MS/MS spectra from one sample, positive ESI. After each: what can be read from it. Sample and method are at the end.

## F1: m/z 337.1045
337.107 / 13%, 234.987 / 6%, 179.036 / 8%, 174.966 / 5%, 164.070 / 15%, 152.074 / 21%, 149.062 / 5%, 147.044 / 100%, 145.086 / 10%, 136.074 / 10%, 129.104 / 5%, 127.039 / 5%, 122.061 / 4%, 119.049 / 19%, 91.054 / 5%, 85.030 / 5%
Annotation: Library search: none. No formula scored well. Small ions: 145.086 C7H13O3+, 127.039 C6H7O3+. RT 1.3 min.

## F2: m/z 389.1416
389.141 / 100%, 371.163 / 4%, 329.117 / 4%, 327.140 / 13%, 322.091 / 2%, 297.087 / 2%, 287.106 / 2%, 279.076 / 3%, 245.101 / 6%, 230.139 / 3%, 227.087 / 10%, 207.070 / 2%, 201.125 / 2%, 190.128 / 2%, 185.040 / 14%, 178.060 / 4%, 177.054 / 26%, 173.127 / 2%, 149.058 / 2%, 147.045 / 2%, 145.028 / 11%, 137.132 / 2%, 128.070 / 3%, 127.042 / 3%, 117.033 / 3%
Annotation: Ion formula C15H26NaO10+; adduct and structure open. A better scan would help confirm this. RT 1.2 min.

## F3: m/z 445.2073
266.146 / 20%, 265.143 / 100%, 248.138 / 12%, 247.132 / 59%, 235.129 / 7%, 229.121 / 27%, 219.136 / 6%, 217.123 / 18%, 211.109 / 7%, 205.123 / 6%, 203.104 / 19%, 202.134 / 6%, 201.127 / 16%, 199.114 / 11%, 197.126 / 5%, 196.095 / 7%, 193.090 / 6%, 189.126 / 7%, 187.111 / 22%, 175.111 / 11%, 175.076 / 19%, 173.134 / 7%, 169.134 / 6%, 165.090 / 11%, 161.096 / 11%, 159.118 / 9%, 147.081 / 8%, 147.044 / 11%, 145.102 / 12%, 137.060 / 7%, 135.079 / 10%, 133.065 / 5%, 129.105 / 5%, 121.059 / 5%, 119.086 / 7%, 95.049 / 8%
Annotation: Likely dihydrophaseic acid 4-O-glucoside, CC(C=CC1(O)C2(C)COC1(C)CC(OC1OC(CO)C(O)C(O)C1O)C2)=CC(=O)O or a close isomer (C21H32O10, [M+H]+). Estimated probability 0.76. RT 1.6 min.
Assigned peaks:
  m/z 95.049 C6H7O+
  m/z 119.086 C9H11+
  m/z 133.065 C9H9O+
  m/z 137.060 C8H9O2+
  m/z 145.102 C11H13+
  m/z 147.044 C9H7O2+
  m/z 147.081 C10H11O+
  m/z 159.118 C12H15+
  m/z 161.096 C11H13O+
  m/z 175.076 C11H11O2+
  m/z 175.111 C12H15O+
  m/z 201.127 C14H17O+
  m/z 205.123 C13H17O2+
  m/z 217.123 C14H17O2+
  m/z 265.143 C15H21O4+
Ranked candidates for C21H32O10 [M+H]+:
  44% dihydrophaseic acid 4-O-glucoside, CC(C=CC1(O)C2(C)COC1(C)CC(OC1OC(CO)C(O)C(O)C1O)C2)=CC(=O)O
  9% CC1C2(OC3OC(CO)C(O)C(O)C3O)CC34CC(=O)OC3(CC(O)C4C)C1(C)CO2
  47% not listed

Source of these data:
Source given for the study: food metagenome
Mass spectrometer: maXis
Material: Lemon_peel
Setting: solid material, frozen
Food category: food_source_plant
Method: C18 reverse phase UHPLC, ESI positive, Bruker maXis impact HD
Extract: ethanol-water (19:1)
Study: GFOP - Food - Beverage - Data set 1
Tags: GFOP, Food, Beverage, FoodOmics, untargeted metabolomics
